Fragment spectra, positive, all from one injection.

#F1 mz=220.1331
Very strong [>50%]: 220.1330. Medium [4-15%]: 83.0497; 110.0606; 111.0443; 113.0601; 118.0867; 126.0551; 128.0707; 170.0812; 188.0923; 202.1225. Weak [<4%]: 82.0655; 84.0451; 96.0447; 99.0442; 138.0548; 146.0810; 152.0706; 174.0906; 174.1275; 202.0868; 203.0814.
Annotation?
Ion C13H18NO2+, likely [M+H]+ of C13H17NO2; structure open. Confidence 0.78. RT = 110 s.
Fragment ions: 220.1330 precursor | 202.1225 C13H16NO+ (loss of H2O) | 174.1275 C12H16N+ (loss of CH2O2) | 152.0706 C8H10NO2+ (loss of C5H8) | 138.0548 C7H8NO2+ (loss of C6H10) | 128.0707 C6H10NO2+ (loss of C7H8) | 126.0551 C6H8NO2+ (loss of C7H10) | 118.0867 C5H12NO2+ | 113.0601 C6H9O2+ | 111.0443 C6H7O2+ | 110.0606 C6H8NO+ | 99.0442 C5H7O2+ | 96.0447 C5H6NO+ | 84.0451 C4H6NO+ | 83.0497 C5H7O+ | 82.0655 C5H8N+

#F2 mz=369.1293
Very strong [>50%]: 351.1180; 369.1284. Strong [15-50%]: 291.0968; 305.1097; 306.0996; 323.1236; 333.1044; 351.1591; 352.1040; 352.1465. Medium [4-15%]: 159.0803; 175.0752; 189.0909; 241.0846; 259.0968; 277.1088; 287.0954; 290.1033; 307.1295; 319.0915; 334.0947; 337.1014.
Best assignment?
Composition C16H21N2O8+; not identified further. A better scan would help confirm this. RT = 114 s

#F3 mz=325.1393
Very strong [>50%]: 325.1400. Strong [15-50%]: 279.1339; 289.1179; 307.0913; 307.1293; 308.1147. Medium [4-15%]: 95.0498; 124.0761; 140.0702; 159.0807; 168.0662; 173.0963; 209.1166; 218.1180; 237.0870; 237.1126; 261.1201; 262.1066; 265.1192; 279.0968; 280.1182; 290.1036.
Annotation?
Ion C15H21N2O6+, likely [M+H]+ of C15H20N2O6; structure open. Confidence 0.82. RT = 115 s.
Fragment ions: 325.1400 precursor | 308.1147 C15H18NO6+ (loss of NH3) | 307.1293 C15H19N2O5+ (loss of H2O) | 290.1036 C15H16NO5+ (loss of H2O + NH3) | 280.1182 C14H18NO5+ (loss of CH3NO) | 279.1339 C14H19N2O4+ (loss of CH2O2) | 265.1192 C13H17N2O4+ (loss of C2H4O2) | 237.1126 C13H17O4+ (loss of C2H4N2O2) | 237.0870 C11H13N2O4+ (loss of C4H8O2) | 218.1180 C13H16NO2+ | 168.0662 C8H10NO3+ | 159.0807 C11H11O+ | 140.0702 C7H10NO2+ | 124.0761 C7H10NO+ | 95.0498 C6H7O+

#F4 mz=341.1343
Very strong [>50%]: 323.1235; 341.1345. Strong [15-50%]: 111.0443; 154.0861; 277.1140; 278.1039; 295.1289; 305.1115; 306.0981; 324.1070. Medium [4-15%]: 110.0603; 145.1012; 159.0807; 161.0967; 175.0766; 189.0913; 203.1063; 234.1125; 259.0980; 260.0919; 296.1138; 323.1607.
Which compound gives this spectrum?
Composition C15H21N2O7+; not identified further. Confidence 0.95. RT = 115 s.
Fragment ions: 341.1345 precursor | 306.0981 C15H16NO6+ (loss of H2O + NH3) | 296.1138 C14H18NO6+ (loss of CH3NO) | 295.1289 C14H19N2O5+ (loss of CH2O2) | 278.1039 C14H16NO5+ (loss of CH5NO2) | 260.0919 C14H14NO4+ (loss of CH7NO3) | 234.1125 C13H16NO3+ | 189.0913 C12H13O2+ | 175.0766 C11H11O2+ | 161.0967 C11H13O+ | 159.0807 C11H11O+ | 154.0861 C8H12NO2+ | 111.0443 C6H7O2+ | 110.0603 C6H8NO+

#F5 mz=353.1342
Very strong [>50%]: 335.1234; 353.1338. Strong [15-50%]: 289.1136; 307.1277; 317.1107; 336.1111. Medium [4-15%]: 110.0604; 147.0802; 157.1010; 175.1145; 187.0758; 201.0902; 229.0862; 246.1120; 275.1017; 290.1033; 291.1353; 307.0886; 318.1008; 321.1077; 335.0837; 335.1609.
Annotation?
Composition C16H21N2O7+; not identified further. A better scan would help confirm this. RT = 116 s

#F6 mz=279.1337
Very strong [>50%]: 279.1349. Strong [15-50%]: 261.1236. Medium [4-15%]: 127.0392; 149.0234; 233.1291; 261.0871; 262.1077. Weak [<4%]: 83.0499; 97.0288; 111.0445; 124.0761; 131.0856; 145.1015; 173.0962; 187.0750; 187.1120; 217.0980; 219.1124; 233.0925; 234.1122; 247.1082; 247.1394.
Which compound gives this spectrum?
Ion C14H19N2O4+, likely [M+H]+ of C14H18N2O4; structure open. Confidence 0.79. RT = 116 s.
Fragment ions: 279.1349 precursor | 262.1077 C14H16NO4+ (loss of NH3) | 261.1236 C14H17N2O3+ (loss of H2O) | 247.1082 C13H15N2O3+ (loss of CH4O) | 234.1122 C13H16NO3+ (loss of CH3NO) | 233.1291 C13H17N2O2+ (loss of CH2O2) | 233.0925 C12H13N2O3+ (loss of C2H6O) | 217.0980 C12H13N2O2+ (loss of C2H6O2) | 187.1120 C13H15O+ (loss of CH4N2O3) | 187.0750 C12H11O2+ (loss of C2H8N2O2) | 149.0234 C8H5O3+ | 131.0856 C10H11+ | 127.0392 C6H7O3+ | 124.0761 C7H10NO+ | 111.0445 C6H7O2+ | 97.0288 C5H5O2+ | 83.0499 C5H7O+

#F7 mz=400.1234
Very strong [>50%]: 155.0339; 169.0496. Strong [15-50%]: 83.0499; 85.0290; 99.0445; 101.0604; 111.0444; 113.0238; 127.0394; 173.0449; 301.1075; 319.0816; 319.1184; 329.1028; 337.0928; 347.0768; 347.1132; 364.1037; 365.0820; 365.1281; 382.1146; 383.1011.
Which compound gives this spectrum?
Ion formula probably C17H22NO10+. Confidence 0.76. RT = 120 s.
Fragment ions: 382.1146 C17H20NO9+ (loss of H2O) | 364.1037 C17H18NO8+ (loss of 2 H2O) | 347.0768 C17H15O8+ (loss of 2 H2O + NH3) | 337.0928 C16H17O8+ (loss of CH5NO2) | 319.0816 C16H15O7+ (loss of CH7NO3) | 173.0449 C7H9O5+ | 169.0496 C8H9O4+ | 155.0339 C7H7O4+ | 127.0394 C6H7O3+ | 113.0238 C5H5O3+ | 111.0444 C6H7O2+ | 101.0604 C5H9O2+ | 99.0445 C5H7O2+ | 85.0290 C4H5O2+ | 83.0499 C5H7O+

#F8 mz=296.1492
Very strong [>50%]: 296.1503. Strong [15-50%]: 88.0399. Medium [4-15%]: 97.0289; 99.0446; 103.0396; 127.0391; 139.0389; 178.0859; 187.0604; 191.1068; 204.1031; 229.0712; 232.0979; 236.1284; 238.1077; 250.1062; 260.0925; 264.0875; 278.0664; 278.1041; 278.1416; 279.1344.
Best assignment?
Ion C15H22NO5+, likely [M+H]+ of C15H21NO5; structure open. Confidence 0.88. RT = 122 s.
Fragment ions: 296.1503 precursor | 238.1077 C12H16NO4+ (loss of C3H6O) | 236.1284 C13H18NO3+ (loss of C2H4O2) | 232.0979 C13H14NO3+ (loss of C2H8O2) | 204.1031 C12H14NO2+ (loss of C3H8O3) | 191.1068 C12H15O2+ | 187.0604 C8H11O5+ | 178.0859 C10H12NO2+ | 139.0389 C7H7O3+ | 127.0391 C6H7O3+ | 103.0396 C4H7O3+ | 99.0446 C5H7O2+ | 97.0289 C5H5O2+ | 88.0399 C3H6NO2+

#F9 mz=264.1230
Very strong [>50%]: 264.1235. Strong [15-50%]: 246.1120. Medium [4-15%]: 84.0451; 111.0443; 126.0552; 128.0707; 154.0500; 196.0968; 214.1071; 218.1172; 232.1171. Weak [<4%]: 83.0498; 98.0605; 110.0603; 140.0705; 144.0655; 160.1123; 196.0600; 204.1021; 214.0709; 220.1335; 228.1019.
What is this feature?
Composition C14H18NO4+; not identified further. Confidence 1.00. RT = 122 s.
Fragment ions: 264.1235 precursor | 228.1019 C14H14NO2+ (loss of 2 H2O) | 220.1335 C13H18NO2+ (loss of CO2) | 214.1071 C10H16NO4+ (loss of C4H2) | 204.1021 C12H14NO2+ (loss of C2H4O2) | 196.0968 C10H14NO3+ (loss of C4H4O) | 160.1123 C11H14N+ | 154.0500 C7H8NO3+ | 144.0655 C6H10NO3+ | 140.0705 C7H10NO2+ | 128.0707 C6H10NO2+ | 126.0552 C6H8NO2+ | 111.0443 C6H7O2+ | 110.0603 C6H8NO+ | 98.0605 C5H8NO+ | 84.0451 C4H6NO+ | 83.0498 C5H7O+

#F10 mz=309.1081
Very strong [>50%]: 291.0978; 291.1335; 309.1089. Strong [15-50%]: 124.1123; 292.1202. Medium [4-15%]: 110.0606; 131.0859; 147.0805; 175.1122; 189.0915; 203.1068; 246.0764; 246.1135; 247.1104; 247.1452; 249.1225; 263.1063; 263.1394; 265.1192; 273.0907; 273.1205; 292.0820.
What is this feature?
Ion formula probably C14H17N2O6+. Confidence 0.55. RT = 127 s.
Fragment ions: 309.1089 precursor | 292.0820 C14H14NO6+ (loss of NH3) | 291.0978 C14H15N2O5+ (loss of H2O) | 265.1192 C13H17N2O4+ (loss of CO2) | 246.0764 C13H12NO4+ (loss of CH5NO2) | 203.1068 C13H15O2+ | 189.0915 C12H13O2+ | 175.1122 C12H15O+ | 147.0805 C10H11O+ | 131.0859 C10H11+ | 124.1123 C8H14N+ | 110.0606 C6H8NO+
Structure candidates for C14H16N2O6 [M+H]+, most likely first: 0.31 Indicaxanthin, O=C([O-])C1=CC(=CC=[N+]2CCCC2C(=O)O)CC(C(=O)O)N1 | 0.69 none of these

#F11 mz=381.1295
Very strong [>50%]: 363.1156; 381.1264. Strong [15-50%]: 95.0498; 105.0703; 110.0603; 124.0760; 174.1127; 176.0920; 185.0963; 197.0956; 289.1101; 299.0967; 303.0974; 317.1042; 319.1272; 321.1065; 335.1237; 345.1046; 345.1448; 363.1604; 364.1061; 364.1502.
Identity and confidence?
Low-mass fragments fit 174.1127 C8H16NO3+, 124.0760 C7H10NO+, 110.0603 C6H8NO+, 105.0703 C8H9+, 95.0498 C6H7O+. Formula: undetermined. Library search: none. RT = 129 s

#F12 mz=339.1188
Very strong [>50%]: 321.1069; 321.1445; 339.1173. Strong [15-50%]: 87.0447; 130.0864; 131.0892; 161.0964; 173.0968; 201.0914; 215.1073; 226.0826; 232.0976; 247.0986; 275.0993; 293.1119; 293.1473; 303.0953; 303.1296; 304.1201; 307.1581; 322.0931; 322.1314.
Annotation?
Ion formula probably C15H19N2O7+. RT = 130 s

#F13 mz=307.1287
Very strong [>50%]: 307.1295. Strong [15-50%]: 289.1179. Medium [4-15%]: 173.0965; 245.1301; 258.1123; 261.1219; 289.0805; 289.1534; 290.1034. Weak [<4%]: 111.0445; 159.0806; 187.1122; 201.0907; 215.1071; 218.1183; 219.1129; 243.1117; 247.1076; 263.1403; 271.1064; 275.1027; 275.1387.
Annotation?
Composition C15H19N2O5+; not identified further. Confidence 1.00. RT = 131 s.
Fragment ions: 307.1295 precursor | 290.1034 C15H16NO5+ (loss of NH3) | 275.1027 C14H15N2O4+ (loss of CH4O) | 263.1403 C14H19N2O3+ (loss of CO2) | 247.1076 C13H15N2O3+ (loss of C2H4O2) | 245.1301 C14H17N2O2+ (loss of CH2O3) | 243.1117 C11H17NO5+• | 219.1129 C12H15N2O2+ (loss of C3H4O3) | 218.1183 C13H16NO2+ (loss of C2H3NO3) | 215.1071 C14H15O2+ (loss of CH4N2O3) | 201.0907 C13H13O2+ | 187.1122 C13H15O+ | 159.0806 C11H11O+ | 111.0445 C6H7O2+

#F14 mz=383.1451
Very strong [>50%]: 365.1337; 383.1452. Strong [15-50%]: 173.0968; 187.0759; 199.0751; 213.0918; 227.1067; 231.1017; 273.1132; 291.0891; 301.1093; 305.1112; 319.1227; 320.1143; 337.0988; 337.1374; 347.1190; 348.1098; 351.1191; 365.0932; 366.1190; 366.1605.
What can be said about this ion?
Ion formula probably C17H23N2O8+. Confidence 0.66. RT = 137 s.
Fragment ions: 383.1452 precursor | 366.1190 C17H20NO8+ (loss of NH3) | 351.1191 C16H19N2O7+ (loss of CH4O) | 348.1098 C17H18NO7+ (loss of H2O + NH3) | 320.1143 C16H18NO6+ (loss of CH5NO2) | 305.1112 C12H19NO8+• | 273.1132 C16H17O4+ | 231.1017 C14H15O3+ | 227.1067 C15H15O2+ | 213.0918 C14H13O2+ | 199.0751 C13H11O2+ | 187.0759 C12H11O2+

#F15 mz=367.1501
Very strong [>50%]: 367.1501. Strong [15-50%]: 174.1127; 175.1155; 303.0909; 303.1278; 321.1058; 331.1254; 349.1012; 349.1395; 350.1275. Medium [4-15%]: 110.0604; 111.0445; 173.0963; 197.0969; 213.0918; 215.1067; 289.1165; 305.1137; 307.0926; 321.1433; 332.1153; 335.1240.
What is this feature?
Losses from the precursor: H2O + NH3 to 332.1153. Low-mass fragments fit 174.1127 C8H16NO3+, 111.0445 C6H7O2+, 110.0604 C6H8NO+. Formula: undetermined. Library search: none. RT = 137 s

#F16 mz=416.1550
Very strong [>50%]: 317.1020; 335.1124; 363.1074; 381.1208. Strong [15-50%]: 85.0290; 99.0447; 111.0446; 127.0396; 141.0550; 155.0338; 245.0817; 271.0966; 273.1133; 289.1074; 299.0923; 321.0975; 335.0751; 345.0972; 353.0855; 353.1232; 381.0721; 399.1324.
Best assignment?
Ion C18H26NO10+, likely [M+NH4]+ of C18H22O10; structure open. Confidence 0.93. RT = 138 s.
Fragment ions: 363.1074 C18H19O8+ (loss of 2 H2O + NH3) | 353.1232 C17H21O8+ (loss of CH5NO2) | 345.0972 C18H17O7+ (loss of H9NO3) | 335.1124 C17H19O7+ (loss of CH7NO3) | 321.0975 C16H17O7+ (loss of C2H9NO3) | 317.1020 C17H17O6+ (loss of CH9NO4) | 299.0923 C17H15O5+ | 289.1074 C16H17O5+ | 273.1133 C16H17O4+ | 271.0966 C16H15O4+ | 155.0338 C7H7O4+ | 141.0550 C7H9O3+ | 127.0396 C6H7O3+ | 111.0446 C6H7O2+ | 99.0447 C5H7O2+ | 85.0290 C4H5O2+

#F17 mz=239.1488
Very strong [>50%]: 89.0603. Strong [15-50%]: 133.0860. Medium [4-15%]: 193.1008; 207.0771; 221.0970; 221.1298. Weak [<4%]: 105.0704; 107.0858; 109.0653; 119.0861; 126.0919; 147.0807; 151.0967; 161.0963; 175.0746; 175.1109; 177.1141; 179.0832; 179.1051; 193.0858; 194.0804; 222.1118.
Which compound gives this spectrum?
[M+H]+ of C10H22O6, probably pentaethylene glycol, OCCOCCOCCOCCOCCO. Likely class: Organooxygen compounds. Confidence 0.75. RT = 144 s.
Fragment ions: 133.0860 C6H13O3+ (*CCOCCOCCO) | 89.0603 C4H9O2+ (*CCOCCO)
Structure candidates for C10H22O6 [M+H]+, most likely first: 0.75 pentaethylene glycol, OCCOCCOCCOCCOCCO | 0.25 none of these

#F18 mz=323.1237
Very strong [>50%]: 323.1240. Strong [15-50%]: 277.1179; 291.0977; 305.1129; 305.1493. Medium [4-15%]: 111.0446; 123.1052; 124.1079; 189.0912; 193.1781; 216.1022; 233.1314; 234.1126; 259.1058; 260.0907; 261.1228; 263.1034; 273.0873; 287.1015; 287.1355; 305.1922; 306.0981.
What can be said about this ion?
Composition C15H19N2O6+; not identified further. Confidence 0.99. RT = 145 s.
Fragment ions: 323.1240 precursor | 306.0981 C15H16NO6+ (loss of NH3) | 291.0977 C14H15N2O5+ (loss of CH4O) | 273.0873 C14H13N2O4+ (loss of CH6O2) | 263.1034 C13H15N2O4+ (loss of C2H4O2) | 259.1058 C11H17NO6+• | 234.1126 C13H16NO3+ (loss of C2H3NO3) | 216.1022 C13H14NO2+ | 189.0912 C12H13O2+ | 111.0446 C6H7O2+

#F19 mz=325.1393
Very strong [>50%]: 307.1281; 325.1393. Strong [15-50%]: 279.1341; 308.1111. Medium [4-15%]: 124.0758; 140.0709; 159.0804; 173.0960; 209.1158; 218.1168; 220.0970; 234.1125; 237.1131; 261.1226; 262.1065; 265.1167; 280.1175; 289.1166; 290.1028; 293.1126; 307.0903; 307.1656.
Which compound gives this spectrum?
Composition C15H21N2O6+; not identified further. A better scan would help confirm this. RT = 145 s

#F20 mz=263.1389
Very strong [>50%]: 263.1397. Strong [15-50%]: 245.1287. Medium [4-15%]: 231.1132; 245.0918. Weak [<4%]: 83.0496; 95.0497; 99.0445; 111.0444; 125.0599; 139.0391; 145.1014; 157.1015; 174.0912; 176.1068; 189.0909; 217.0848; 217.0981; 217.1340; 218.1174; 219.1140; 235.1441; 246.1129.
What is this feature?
Ion formula probably C14H19N2O3+. Confidence 0.89. RT = 146 s.
Fragment ions: 263.1397 precursor | 246.1129 C14H16NO3+ (loss of NH3) | 245.1287 C14H17N2O2+ (loss of H2O) | 235.1441 C13H19N2O2+ (loss of CO) | 231.1132 C13H15N2O2+ (loss of CH4O) | 219.1140 C12H15N2O2+ (loss of C2H4O) | 218.1174 C13H16NO2+ (loss of CH3NO) | 217.1340 C13H17N2O+ (loss of CH2O2) | 217.0981 C12H13N2O2+ (loss of C2H6O) | 189.0909 C12H13O2+ (loss of C2H6N2O) | 176.1068 C11H14NO+ (loss of C3H5NO2) | 174.0912 C11H12NO+ (loss of C3H7NO2) | 139.0391 C7H7O3+ | 125.0599 C7H9O2+ | 111.0444 C6H7O2+ | 99.0445 C5H7O2+ | 95.0497 C6H7O+ | 83.0496 C5H7O+

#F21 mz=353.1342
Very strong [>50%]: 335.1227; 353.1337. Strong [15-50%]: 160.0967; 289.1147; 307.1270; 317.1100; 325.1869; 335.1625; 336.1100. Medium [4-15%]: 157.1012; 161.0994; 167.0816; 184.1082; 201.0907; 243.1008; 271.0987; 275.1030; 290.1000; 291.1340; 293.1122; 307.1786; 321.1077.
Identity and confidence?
Ion formula probably C16H21N2O7+. A better scan would help confirm this. RT = 146 s

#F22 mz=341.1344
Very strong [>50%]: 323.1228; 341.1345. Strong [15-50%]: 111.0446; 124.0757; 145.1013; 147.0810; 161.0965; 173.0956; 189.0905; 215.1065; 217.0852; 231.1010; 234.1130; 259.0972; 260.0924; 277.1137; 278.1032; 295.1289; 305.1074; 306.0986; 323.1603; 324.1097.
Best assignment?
Composition C15H21N2O7+; not identified further. Confidence 0.95. RT = 148 s.
Fragment ions: 341.1345 precursor | 324.1097 C15H18NO7+ (loss of NH3) | 306.0986 C15H16NO6+ (loss of H2O + NH3) | 295.1289 C14H19N2O5+ (loss of CH2O2) | 278.1032 C14H16NO5+ (loss of CH5NO2) | 260.0924 C14H14NO4+ (loss of CH7NO3) | 234.1130 C13H16NO3+ | 215.1065 C14H15O2+ | 161.0965 C11H13O+ | 147.0810 C10H11O+ | 124.0757 C7H10NO+ | 111.0446 C6H7O2+

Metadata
Source given for the study: environmental samples
Acquired on: Q Exactive
Preparation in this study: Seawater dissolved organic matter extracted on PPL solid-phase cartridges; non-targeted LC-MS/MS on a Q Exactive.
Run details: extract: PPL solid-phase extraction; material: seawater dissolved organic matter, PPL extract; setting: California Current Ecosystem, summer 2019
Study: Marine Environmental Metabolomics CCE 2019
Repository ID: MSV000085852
